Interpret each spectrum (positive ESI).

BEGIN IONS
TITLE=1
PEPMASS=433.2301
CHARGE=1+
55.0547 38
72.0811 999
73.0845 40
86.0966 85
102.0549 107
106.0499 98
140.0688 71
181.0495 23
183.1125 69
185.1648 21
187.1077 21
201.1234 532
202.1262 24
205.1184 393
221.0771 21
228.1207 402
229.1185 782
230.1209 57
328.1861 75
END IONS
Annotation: Fragments with one fitting formula: 106.0499 C3H8NO3+, 102.0549 C4H8NO2+, 72.0811 C4H10N+. No formula scored well. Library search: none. It comes off at 0.6 min.

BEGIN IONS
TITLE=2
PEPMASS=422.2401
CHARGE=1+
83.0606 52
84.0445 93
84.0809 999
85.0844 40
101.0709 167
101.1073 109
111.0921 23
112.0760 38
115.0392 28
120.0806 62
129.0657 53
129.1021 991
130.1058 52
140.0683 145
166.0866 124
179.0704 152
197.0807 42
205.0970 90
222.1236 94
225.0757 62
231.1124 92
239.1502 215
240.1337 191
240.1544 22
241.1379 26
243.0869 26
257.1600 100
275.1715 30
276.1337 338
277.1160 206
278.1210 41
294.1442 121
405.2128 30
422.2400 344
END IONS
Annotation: [M+H]+ of C20H31N5O5; a weak lead is Lys-Gln-Phe, NCCCCC(N)C(=O)NC(CCC(N)=O)C(=O)NC(Cc1ccccc1)C(=O)O or something close to it. Class: Polypeptides. (p = 0.60). It comes off at 0.5 min.
Possible structures for C20H31N5O5 [M+H]+ (probability): Lys-Gln-Phe, NCCCCC(N)C(=O)NC(CCC(N)=O)C(=O)NC(Cc1ccccc1)C(=O)O 60% | other 40%

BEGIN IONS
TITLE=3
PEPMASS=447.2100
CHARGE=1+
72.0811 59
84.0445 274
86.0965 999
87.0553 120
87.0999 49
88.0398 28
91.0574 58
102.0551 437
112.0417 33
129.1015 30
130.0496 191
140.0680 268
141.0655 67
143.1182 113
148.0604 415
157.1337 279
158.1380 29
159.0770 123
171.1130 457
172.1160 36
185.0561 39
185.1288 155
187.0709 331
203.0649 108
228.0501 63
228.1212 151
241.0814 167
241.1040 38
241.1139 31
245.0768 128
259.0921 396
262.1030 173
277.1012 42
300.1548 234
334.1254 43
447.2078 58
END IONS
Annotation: Tentative composition C18H31N4O9+. (p = 0.56). It comes off at 0.6 min.

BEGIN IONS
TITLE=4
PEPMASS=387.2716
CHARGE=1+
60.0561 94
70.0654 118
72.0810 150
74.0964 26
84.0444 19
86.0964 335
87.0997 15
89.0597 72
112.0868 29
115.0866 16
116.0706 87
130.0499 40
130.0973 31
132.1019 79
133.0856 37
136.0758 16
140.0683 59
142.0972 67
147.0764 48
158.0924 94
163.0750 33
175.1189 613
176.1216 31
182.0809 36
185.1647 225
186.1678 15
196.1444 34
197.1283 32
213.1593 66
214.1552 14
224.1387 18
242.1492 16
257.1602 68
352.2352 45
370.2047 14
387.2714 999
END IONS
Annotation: [M+H]+ of C17H34N6O4; a weak lead is isoleucylvalylarginine, CCC(C)C(N)C(=O)NC(C(=O)NC(CCCN=C(N)N)C(=O)O)C(C)C or something close to it. Class: Polypeptides. (p = 0.52). It comes off at 0.4 min.
Possible structures for C17H34N6O4 [M+H]+ (probability): isoleucylvalylarginine, CCC(C)C(N)C(=O)NC(C(=O)NC(CCCN=C(N)N)C(=O)O)C(C)C 19% | leucylvalylarginine, CC(C)CC(N)C(=O)NC(C(=O)NC(CCCNC(=N)N)C(=O)O)C(C)C 8% | valylleucylarginine, CC(C)CC(NC(=O)C(N)C(C)C)C(=O)NC(CCCN=C(N)N)C(=O)O 5% | VIR, CCC(C)C(NC(=O)C(N)C(C)C)C(=O)NC(CCCN=C(N)N)C(=O)O 5% | other 63%

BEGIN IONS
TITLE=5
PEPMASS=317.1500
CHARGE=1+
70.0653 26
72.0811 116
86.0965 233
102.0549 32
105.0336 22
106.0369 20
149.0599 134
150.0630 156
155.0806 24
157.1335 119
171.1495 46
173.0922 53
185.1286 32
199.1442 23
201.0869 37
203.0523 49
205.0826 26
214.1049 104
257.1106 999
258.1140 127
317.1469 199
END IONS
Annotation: Fragments with one fitting formula: 86.0965 C5H12N+, 72.0811 C4H10N+. Possible markers: 86.0965 (leucine or isoleucine immonium). No formula scored well. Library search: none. It comes off at 0.5 min.

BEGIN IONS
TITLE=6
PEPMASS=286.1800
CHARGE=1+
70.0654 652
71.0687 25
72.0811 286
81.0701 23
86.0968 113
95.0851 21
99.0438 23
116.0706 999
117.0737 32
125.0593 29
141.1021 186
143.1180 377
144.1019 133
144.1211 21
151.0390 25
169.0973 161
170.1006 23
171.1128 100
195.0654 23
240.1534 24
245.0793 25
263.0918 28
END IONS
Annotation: Fragments with one fitting formula: 116.0706 C5H10NO2+, 72.0811 C4H10N+, 70.0654 C4H8N+. Possible markers: 70.0654 (proline immonium). No formula scored well. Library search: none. It comes off at 0.7 min.

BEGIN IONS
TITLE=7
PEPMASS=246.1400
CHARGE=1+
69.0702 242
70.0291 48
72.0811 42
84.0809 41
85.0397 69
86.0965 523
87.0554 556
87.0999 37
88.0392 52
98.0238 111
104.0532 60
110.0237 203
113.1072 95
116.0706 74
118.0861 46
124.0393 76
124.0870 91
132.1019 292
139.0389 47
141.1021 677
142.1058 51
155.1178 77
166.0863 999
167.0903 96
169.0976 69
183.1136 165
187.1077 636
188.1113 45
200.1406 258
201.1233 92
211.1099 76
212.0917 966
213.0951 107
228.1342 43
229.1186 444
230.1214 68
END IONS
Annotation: Fragments with one fitting formula: 113.1072 C6H13N2+, 87.0554 C3H7N2O+, 85.0397 C3H5N2O+. No formula scored well. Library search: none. It comes off at 0.6 min.

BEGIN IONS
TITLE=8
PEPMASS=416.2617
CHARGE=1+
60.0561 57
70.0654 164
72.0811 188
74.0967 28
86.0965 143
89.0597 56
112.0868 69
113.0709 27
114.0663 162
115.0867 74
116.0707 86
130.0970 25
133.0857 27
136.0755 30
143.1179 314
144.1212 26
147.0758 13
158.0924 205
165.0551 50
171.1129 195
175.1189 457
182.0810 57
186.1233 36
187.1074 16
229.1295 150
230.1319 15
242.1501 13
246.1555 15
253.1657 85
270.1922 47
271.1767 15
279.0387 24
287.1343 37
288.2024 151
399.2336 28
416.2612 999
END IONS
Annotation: Main product ions: 175.1189 C6H15N4O2+, 171.1129 C8H15N2O2+, 158.0924 C6H12N3O2+, 143.1179 C7H15N2O+. Tentative composition C17H34N7O5+. Class: Polypeptides. (p = 0.61). It comes off at 0.4 min.

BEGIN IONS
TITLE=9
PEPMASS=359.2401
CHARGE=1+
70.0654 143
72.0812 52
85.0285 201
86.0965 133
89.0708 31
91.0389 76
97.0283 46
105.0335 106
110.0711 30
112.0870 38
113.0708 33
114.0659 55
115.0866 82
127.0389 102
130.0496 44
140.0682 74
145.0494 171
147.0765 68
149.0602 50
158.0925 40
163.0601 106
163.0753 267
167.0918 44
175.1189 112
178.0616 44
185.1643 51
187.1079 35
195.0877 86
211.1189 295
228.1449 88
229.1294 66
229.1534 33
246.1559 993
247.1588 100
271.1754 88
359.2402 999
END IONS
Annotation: Fragments with one fitting formula: 86.0965 C5H12N+, 85.0285 C4H5O2+, 70.0654 C4H8N+. Candidate ion formulas, none certain: C15H31N6O4+ (88% of fragment height). Top candidate: [M+H]+ of C15H30N6O4. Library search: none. It comes off at 0.5 min.

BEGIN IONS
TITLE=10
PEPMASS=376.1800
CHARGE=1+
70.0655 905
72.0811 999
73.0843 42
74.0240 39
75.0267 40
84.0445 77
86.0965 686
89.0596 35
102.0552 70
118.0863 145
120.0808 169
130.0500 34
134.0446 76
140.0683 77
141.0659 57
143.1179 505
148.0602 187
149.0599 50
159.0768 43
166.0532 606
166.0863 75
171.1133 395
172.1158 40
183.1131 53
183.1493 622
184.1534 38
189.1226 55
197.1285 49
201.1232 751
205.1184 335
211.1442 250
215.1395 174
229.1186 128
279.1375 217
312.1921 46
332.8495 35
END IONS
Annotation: Fragments with one fitting formula: 86.0965 C5H12N+, 72.0811 C4H10N+, 70.0655 C4H8N+. Possible markers: 86.0965 (leucine or isoleucine immonium), 70.0655 (proline immonium). No formula scored well. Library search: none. It comes off at 0.6 min.

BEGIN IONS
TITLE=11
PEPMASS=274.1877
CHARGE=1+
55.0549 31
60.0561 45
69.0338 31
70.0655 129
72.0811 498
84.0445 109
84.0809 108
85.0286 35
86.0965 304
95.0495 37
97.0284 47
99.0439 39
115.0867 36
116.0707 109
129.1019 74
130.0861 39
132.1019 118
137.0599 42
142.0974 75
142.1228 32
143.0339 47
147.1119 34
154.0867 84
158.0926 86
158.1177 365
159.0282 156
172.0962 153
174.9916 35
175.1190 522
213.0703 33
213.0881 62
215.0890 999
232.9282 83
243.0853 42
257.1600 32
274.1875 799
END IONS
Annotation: Tentative composition C11H24N5O3+. Class: Carboxylic acids and derivatives. (p = 0.89). It comes off at 0.4 min.

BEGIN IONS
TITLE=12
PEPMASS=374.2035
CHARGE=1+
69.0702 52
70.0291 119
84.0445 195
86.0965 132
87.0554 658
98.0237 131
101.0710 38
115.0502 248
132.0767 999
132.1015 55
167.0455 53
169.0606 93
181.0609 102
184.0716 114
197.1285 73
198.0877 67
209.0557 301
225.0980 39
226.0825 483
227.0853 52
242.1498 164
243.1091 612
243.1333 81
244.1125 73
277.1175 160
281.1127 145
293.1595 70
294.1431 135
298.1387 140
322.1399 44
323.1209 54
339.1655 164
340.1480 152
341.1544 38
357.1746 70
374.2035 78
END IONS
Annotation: Neutral losses: H2O + NH3 to 339.1655. [M+H]+ of C15H27N5O6; a weak lead is Asn-Gln-Ile, CCC(C)C(NC(=O)C(CCC(N)=O)NC(=O)C(N)CC(N)=O)C(=O)O or something close to it. Class: Polypeptides. (p = 0.51). It comes off at 0.7 min.
Possible structures for C15H27N5O6 [M+H]+ (probability): Asn-Gln-Ile, CCC(C)C(NC(=O)C(CCC(N)=O)NC(=O)C(N)CC(N)=O)C(=O)O 20% | Asn-Gln-Leu, CC(C)CC(NC(=O)C(CCC(N)=O)NC(=O)C(N)CC(N)=O)C(=O)O 11% | other 69%

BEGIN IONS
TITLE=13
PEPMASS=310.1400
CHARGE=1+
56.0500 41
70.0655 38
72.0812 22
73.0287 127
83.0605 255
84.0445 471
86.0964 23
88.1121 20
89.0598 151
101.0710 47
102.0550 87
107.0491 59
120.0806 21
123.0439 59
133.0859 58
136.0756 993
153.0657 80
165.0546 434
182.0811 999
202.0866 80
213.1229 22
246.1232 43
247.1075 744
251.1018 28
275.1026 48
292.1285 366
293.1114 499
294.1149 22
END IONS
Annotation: Neutral losses: H2O to 292.1285. Assigned ions: 247.1075 C13H15N2O3+, 182.0811 C9H12NO3+, 136.0756 C8H10NO+, 84.0445 C4H6NO+. [M+H]+ of C14H19N3O5; a weak lead is Gln-Tyr, NC(=O)CCC(N)C(=O)NC(Cc1ccc(O)cc1)C(=O)O or something close to it. Class: Carboxylic acids and derivatives. (p = 0.68). It comes off at 0.5 min.
Possible structures for C14H19N3O5 [M+H]+ (probability): Gln-Tyr, NC(=O)CCC(N)C(=O)NC(Cc1ccc(O)cc1)C(=O)O 68% | other 32%

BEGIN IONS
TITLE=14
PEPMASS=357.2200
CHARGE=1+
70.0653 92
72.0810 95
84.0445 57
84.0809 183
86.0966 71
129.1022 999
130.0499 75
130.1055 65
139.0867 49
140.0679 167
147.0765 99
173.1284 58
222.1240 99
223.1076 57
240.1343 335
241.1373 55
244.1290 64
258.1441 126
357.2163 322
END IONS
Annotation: Fragments with one fitting formula: 147.0765 C5H11N2O3+, 84.0809 C5H10N+, 72.0810 C4H10N+. Possible markers: 84.0809 (lysine or pipecolate immonium). No formula scored well. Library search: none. It comes off at 0.7 min.

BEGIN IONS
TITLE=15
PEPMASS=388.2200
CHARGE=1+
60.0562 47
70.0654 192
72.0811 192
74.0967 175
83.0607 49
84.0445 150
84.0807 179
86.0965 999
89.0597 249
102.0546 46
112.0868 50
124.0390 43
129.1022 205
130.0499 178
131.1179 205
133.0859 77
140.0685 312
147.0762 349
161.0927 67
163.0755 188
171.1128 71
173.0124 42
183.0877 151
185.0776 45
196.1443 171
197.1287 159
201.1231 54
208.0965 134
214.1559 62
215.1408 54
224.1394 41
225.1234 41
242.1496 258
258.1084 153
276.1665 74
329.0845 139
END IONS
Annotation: Fragments with one fitting formula: 147.0762 C5H11N2O3+, 89.0597 C4H9O2+, 86.0965 C5H12N+. Possible markers: 89.0597 (polyethylene glycol unit), 86.0965 (leucine or isoleucine immonium). No formula scored well. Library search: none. It comes off at 0.5 min.

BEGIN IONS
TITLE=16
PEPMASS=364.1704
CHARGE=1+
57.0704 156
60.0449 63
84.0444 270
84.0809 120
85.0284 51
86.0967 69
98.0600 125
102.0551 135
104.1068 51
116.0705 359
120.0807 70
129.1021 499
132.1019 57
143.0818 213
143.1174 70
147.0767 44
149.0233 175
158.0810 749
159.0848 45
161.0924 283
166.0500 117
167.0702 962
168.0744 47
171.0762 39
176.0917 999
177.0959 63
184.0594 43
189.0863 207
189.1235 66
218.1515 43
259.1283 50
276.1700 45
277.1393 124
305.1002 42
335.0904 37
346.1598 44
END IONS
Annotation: Neutral losses: C8H13NO5 to 161.0924. Fragments with one fitting formula: 116.0705 C5H10NO2+, 84.0444 C4H6NO+, 57.0704 C4H9+. Possible markers: 84.0444 (glutamate or glutamine fragment). Candidate ion formulas, none certain: C14H26N3O8+ (100% of fragment height). Top candidate: [M+H]+ of C14H25N3O8. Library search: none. It comes off at 0.7 min.

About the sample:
Organism or sample type: Homo sapiens
Mass spectrometer: Q Exactive
Study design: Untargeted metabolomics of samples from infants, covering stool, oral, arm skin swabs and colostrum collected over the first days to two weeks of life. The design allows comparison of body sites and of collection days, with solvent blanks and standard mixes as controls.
Sample: extract: ethanol-water (9:1); material: oral cavity swab; time: day 3; method: C18 reverse phase, positive ESI, Q Exactive
Repository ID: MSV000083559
